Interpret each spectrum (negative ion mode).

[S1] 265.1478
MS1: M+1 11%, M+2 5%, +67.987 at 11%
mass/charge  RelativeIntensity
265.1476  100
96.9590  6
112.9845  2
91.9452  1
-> Best ion formula, uncertain: C12H25O4S-. Elutes at 843 s. CE 25.
Peak assignments: 96.9590 = HO4S-; 265.1476 = C12H25O4S- precursor
Possible structures for C12H26O4S [M-H]- (probability): Dodecyl sulfate, CCCCCCCCCCCCOS(=O)(=O)O 0.30; other 0.70

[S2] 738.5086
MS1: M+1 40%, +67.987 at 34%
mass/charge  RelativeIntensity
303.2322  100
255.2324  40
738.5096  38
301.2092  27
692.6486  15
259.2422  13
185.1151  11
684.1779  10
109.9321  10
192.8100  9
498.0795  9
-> Ion C41H73NO8P-, likely [M-H]- of C41H74NO8P; structure open. Class: Glycerophospholipids. Elutes at 846 s. CE 25.
Peak assignments: 255.2324 = C16H31O2-; 259.2422 = C19H31-; 303.2322 = C20H31O2-; 738.5096 = C41H73NO8P- precursor

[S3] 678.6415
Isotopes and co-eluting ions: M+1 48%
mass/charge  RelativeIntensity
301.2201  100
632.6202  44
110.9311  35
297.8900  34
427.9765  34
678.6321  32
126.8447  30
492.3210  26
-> Reads as inorganic or metal-containing ion. Elutes at 849 s. CE 25.

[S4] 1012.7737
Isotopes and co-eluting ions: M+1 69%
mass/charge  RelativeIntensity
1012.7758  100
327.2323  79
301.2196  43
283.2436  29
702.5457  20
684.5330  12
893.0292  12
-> Ion C61H107NO8P-, likely [M-H]- of C61H108NO8P; structure open. Elutes at 850 s. CE 25.
Peak assignments: 283.2436 = C21H31-; 327.2323 = C22H31O2-; 684.5330 = C39H75NO6P-; 1012.7758 = C61H107NO8P- precursor
Possible structures for C61H108NO8P [M-H]- (probability): CCC=CCC=CCC=CCC=CCC=CCC=CCCC(=O)OC(COC=CCCCCCCCCCCCCCC)COP(=O)(O)OCCNC(=O)CCCCCCCCCCCCCCCCC 0.11; CCC=CCC=CCC=CCC=CCC=CCC=CCCC(=O)OC(COC=CCCCCCCCCCCCCCCCC)COP(=O)(O)OCCNC(=O)CCCCCCCCCCCCCCC 0.04; other 0.85

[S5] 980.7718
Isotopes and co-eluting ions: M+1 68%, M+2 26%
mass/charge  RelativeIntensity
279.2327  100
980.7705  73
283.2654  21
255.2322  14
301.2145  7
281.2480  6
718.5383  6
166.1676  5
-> Ion C57H107NO9P-, likely [M-H]- of C57H108NO9P; structure open. Class: Glycerophospholipids. Elutes at 850 s. CE 25.
Peak assignments: 255.2322 = C16H31O2-; 279.2327 = C18H31O2-; 281.2480 = C18H33O2-; 718.5383 = C39H77NO8P-; 980.7705 = C57H107NO9P- precursor
Possible structures for C57H108NO9P [M-H]- (probability): CCCCCC=CCC=CCCCCCCCC(=O)OCC(COP(=O)(O)OCCNC(=O)CCCCCCCCCCCCCCC)OC(=O)CCCCCCCCCCCCCCCCC 0.15; other 0.85

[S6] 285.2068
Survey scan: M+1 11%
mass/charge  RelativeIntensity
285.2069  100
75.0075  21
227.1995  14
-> The ion is C16H29O4-. This scan alone may not settle the call. Elutes at 850 s. CE 25.

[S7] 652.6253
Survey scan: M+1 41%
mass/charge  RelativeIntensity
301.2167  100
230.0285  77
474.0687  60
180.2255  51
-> Best ion formula, uncertain: C41H82NO4-. Much of the strong signal is not assigned to this ion. Elutes at 851 s. CE 25.

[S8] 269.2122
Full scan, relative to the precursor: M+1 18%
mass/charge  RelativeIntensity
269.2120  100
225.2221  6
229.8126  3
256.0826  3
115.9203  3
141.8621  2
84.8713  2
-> Best ion formula, uncertain: C16H29O3-. Elutes at 851 s. CE 25.

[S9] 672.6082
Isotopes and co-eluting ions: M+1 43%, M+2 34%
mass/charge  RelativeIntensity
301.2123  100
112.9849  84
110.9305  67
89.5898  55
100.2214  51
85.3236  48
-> Best ion formula, uncertain: C41H83ClNO3-. Another ion of the same compound would help confirm this. Much of the strong signal is not assigned to this ion. Elutes at 852 s. CE 25.

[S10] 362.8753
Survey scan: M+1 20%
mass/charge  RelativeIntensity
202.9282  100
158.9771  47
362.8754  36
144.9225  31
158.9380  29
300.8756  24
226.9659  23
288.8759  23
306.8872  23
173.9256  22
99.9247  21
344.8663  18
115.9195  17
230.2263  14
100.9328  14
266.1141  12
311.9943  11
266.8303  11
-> Reads as inorganic or metal-containing ion. Elutes at 854 s. CE 25.

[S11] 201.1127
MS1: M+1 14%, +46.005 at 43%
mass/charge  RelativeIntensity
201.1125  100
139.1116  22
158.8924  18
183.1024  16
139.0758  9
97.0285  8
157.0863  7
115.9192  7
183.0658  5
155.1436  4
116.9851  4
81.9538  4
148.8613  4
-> Mass differences fit H2O to 183.1024. Elutes at 854 s. CE 25.

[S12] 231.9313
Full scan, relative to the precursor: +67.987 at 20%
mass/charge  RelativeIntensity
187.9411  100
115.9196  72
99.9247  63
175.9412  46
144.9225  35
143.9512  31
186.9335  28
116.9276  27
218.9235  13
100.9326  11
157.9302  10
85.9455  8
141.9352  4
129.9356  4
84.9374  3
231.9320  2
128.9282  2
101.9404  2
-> Reads as inorganic or metal-containing ion. Elutes at 855 s. CE 25.

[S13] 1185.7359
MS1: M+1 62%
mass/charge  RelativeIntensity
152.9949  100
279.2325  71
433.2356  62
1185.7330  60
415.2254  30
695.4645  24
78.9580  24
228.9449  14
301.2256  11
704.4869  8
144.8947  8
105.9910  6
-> Ion C63H111O16P2-, likely [M-H]- of C63H112O16P2; structure open. Elutes at 856 s. CE 25.
Peak assignments: 152.9949 = C3H6O5P-; 279.2325 = C18H31O2-; 415.2254 = C21H36O6P-; 433.2356 = C21H38O7P-; 1185.7330 = C63H111O16P2- precursor
Possible structures for C63H112O16P2 [M-H]- (probability): CCCCCC=CCC=CCCCCCCCC(=O)OCC(O)COP(=O)(O)OCC(O)COP(=O)(O)OCC(COC(=O)CCCCCCCC=CCC=CCCCCC)OC(=O)CCCCCCCC=CCC=CCCCCC 0.43; 1,2,2'-trilinoleoyl-,1'-monolysocardiolipin, CCCCCC=CCC=CCCCCCCCC(=O)OCC(COP(=O)(O)OCC(O)COP(=O)(O)OCC(CO)OC(=O)CCCCCCCC=CCC=CCCCCC)OC(=O)CCCCCCCC=CCC=CCCCCC 0.15; other 0.42

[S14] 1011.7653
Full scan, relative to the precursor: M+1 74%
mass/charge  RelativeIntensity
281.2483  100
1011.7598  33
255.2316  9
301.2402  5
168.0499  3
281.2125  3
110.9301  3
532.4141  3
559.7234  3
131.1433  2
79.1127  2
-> Ion C58H108O11P-, likely [M-H]- of C58H109O11P; structure open. Elutes at 858 s. CE 25.
Peak assignments: 281.2483 = C18H33O2-; 1011.7598 = C58H108O11P- precursor
Possible structures for C58H109O11P [M-H]- (probability): CCCCC=CCCCCCCCC(=O)OC(CO)COP(=O)(O)OCC(COC(=O)CCCCCCCC=CCCCCCCCC)OC(=O)CCCCCCCCCCCCCCCCCCC 0.06; CCCCCCCCC=CCCCCCCCCCCCC(=O)OC(COC(=O)CCCCCCCC=CCCCCCCCC)COP(=O)(O)OCC(CO)OC(=O)CCCCCCCCCCC 0.04; CCCCCCCCC=CCCCCCCCC(=O)OCC(COP(=O)(O)OCC(CO)OC(=O)CCCCCCCCCCCCCCC)OC(=O)CCCCCCCC=CCCCCCCCC 0.04; CCCCC=CCCCCCCCC(=O)OCC(COP(=O)(O)OCC(CO)OC(=O)CCCCCCCC=CCCCCCCCC)OC(=O)CCCCCCCCCCCCCCCCCCC 0.04; other 0.82

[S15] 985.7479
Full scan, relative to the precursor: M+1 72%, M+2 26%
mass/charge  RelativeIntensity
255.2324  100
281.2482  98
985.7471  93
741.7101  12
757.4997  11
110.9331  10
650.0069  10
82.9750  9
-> Best ion formula, uncertain: C56H106O11P-. Elutes at 858 s. CE 25.
Peak assignments: 255.2324 = C16H31O2-; 281.2482 = C18H33O2-; 741.7101 = C50H93O3-; 757.4997 = C41H74O10P-; 985.7471 = C56H106O11P- precursor
Possible structures for C56H107O11P [M-H]- (probability): CCCCCCCCC=CCCCCCCCC(=O)OCC(COP(=O)(O)OCC(CO)OC(=O)CCCCCCCCCCC)OC(=O)CCCCCCCCCCCCCCCCCCC 0.16; CCCCCCCCC=CCCCCCCCC(=O)OC(COC(=O)CCCCCCCCCCCCCCCCCCC)COP(=O)(O)OCC(CO)OC(=O)CCCCCCCCCCC 0.03; other 0.81

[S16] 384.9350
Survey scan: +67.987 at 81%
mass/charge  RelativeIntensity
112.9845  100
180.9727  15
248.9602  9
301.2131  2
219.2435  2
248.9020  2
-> Likely salt cluster ion: C6O6F9Na2-. Elutes at 860 s. CE 25.

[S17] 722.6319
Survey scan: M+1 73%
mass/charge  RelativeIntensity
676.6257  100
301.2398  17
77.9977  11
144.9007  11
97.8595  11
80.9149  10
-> Best ion formula, uncertain: C44H84NO6-. This scan alone may not settle the call. Elutes at 860 s. CE 25.
Peak assignments: 77.9977 = C4NO-; 676.6257 = C43H82NO4- loss of CH2O2

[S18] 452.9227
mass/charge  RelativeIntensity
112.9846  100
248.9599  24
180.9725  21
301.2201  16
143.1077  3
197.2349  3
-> Likely salt cluster ion: C7H7O14Na6-. Elutes at 861 s. CE 25.

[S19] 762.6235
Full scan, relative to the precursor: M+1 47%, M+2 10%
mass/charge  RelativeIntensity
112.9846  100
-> Tentatively the lipid Cer 42:1;O2 (C42H83NO3, [M+CF3COO]-). Another ion of the same compound would help confirm this. Elutes at 861 s. CE 25.
Peak assignments: 112.9846 = C2F3O2-

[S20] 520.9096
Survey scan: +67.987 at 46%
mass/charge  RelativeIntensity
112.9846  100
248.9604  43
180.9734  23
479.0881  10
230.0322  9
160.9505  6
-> Reads as inorganic or metal-containing ion. Elutes at 862 s. CE 25.

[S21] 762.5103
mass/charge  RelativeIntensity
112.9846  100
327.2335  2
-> The ion is C43H73NO8P-. This scan alone may not settle the call. Much of the strong signal is not assigned to this ion. The spectrum may be mixed. Elutes at 862 s. CE 25.

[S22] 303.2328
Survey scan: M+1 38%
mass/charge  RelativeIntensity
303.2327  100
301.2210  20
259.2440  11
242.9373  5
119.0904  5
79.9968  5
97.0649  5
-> Best ion formula, uncertain: C20H31O2-. This scan alone may not settle the call. Elutes at 865 s. CE 25.

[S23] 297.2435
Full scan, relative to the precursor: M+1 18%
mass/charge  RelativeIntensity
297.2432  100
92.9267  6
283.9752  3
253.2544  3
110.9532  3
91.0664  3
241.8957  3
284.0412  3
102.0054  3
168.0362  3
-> Best ion formula, uncertain: C18H33O3-. Elutes at 867 s. CE 25.

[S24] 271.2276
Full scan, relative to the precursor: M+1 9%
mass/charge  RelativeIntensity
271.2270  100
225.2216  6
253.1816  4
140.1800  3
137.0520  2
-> Best ion formula, uncertain: C16H31O3-. Elutes at 867 s. CE 25.

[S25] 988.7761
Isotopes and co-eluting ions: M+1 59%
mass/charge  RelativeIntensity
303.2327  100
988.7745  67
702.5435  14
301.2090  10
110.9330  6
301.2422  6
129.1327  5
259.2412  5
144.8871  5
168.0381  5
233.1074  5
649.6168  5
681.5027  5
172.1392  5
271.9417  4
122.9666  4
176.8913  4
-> Ion C59H107NO8P-, likely [M-H]- of C59H108NO8P; structure open. Class: Glycerophospholipids. Elutes at 867 s. CE 25.
Peak assignments: 303.2327 = C20H31O2-; 702.5435 = C39H77NO7P-; 988.7745 = C59H107NO8P- precursor
Possible structures for C59H108NO8P [M-H]- (probability): CCCCCC=CCC=CCC=CCC=CCCCC(=O)OC(COC=CCCCCCCCCCCCCCC)COP(=O)(O)OCCNC(=O)CCCCCCCCCCCCCCCCC 0.10; CCC=CCC=CCC=CCC=CCCCCCCC(=O)OC(COC=CCCCCCCCCCCCCCCCCCC)COP(=O)(O)OCCNC(=O)CCCCCCCCCCCCC 0.06; CCCCCC=CCC=CCC=CCC=CCCCC(=O)OC(COC=CCCCCCCCCCCCCCCCC)COP(=O)(O)OCCNC(=O)CCCCCCCCCCCCCCC 0.05; CCC=CCC=CCC=CCC=CCCCCCCC(=O)OC(COC=CCCCCCCCCCCCCCCCCCCCCCCCC)COP(=O)(O)OCCNC(=O)CCCCCCC 0.05; CCC=CCC=CCC=CCC=CCCCCCCC(=O)OC(COC=CCCCCCCCCCCCCCCCCCCCC)COP(=O)(O)OCCNC(=O)CCCCCCCCCCC 0.04; other 0.70

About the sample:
Instrument: Thermo Q Exactive Plus Orbitrap
This injection: run type: pooled QC; method: negative mode, reversed phase C18; material: Liver; chromatography: Reversed phase; ACQUITY UPLC CSH C18 (100 x 2.1mm,1.7um)
Project: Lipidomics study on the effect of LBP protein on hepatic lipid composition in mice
